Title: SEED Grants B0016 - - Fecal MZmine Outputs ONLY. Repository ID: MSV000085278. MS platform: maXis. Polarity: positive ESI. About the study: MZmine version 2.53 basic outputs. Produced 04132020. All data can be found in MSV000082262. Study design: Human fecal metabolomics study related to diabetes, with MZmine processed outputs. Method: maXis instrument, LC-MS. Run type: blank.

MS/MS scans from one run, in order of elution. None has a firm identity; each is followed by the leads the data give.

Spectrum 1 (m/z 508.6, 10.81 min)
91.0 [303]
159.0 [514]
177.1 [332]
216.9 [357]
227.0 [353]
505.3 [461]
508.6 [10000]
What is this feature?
Reads as inorganic or metal-containing ion. Confidence 0.65.

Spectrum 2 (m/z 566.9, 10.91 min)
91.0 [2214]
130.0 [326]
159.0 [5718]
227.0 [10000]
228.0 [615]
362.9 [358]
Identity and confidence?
Reads as inorganic or metal-containing ion. Confidence 0.80.

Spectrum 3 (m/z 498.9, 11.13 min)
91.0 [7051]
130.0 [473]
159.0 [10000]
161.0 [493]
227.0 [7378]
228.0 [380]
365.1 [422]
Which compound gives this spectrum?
Reads as salt cluster ion (C7H3O10F6Na6+). Confidence 0.96.

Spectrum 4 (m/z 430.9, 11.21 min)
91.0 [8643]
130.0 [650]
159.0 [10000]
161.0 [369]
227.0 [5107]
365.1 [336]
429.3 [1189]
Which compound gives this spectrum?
Reads as inorganic or metal-containing ion. Confidence 0.80.

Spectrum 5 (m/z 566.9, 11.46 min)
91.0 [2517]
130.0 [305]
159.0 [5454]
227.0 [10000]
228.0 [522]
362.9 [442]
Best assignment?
Reads as inorganic or metal-containing ion. Confidence 0.80.

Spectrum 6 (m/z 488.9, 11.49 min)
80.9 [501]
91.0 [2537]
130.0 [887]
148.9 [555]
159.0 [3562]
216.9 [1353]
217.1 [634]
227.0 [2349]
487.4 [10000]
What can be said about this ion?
Reads as inorganic or metal-containing ion. Confidence 0.80.

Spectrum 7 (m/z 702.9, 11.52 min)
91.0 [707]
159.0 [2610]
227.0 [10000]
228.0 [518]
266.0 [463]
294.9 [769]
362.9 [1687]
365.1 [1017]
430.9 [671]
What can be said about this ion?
Reads as salt cluster ion (C7H14O21P2Na9+). Confidence 0.82.

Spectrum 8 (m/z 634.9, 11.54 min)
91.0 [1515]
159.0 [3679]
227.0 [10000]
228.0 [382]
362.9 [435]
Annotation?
Reads as inorganic or metal-containing ion. Confidence 0.80.

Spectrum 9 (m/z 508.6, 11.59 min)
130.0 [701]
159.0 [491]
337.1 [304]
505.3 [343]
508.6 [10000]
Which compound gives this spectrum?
Reads as inorganic or metal-containing ion. This scan alone may not settle the call. Confidence 0.74.

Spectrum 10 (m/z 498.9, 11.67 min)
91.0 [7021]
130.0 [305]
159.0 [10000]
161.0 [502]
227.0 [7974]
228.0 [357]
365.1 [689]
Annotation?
Reads as salt cluster ion (C7H3O10F6Na6+). Confidence 0.96.

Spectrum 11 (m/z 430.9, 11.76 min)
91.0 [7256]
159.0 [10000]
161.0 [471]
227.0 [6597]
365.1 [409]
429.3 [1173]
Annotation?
Reads as inorganic or metal-containing ion. Confidence 0.80.

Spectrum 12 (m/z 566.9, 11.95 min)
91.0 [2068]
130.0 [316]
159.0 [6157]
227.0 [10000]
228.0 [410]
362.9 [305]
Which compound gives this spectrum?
Reads as inorganic or metal-containing ion. Confidence 0.80.

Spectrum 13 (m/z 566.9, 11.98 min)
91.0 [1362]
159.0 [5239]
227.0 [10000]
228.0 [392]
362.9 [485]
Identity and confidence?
Reads as inorganic or metal-containing ion. Confidence 0.80.

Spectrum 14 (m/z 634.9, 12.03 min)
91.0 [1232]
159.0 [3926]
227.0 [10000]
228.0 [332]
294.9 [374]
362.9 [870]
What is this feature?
Reads as inorganic or metal-containing ion. Confidence 0.80.

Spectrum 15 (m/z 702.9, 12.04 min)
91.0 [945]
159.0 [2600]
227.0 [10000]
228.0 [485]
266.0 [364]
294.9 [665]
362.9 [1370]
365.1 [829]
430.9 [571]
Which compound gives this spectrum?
Reads as salt cluster ion (C7H14O21P2Na9+). Confidence 0.82.
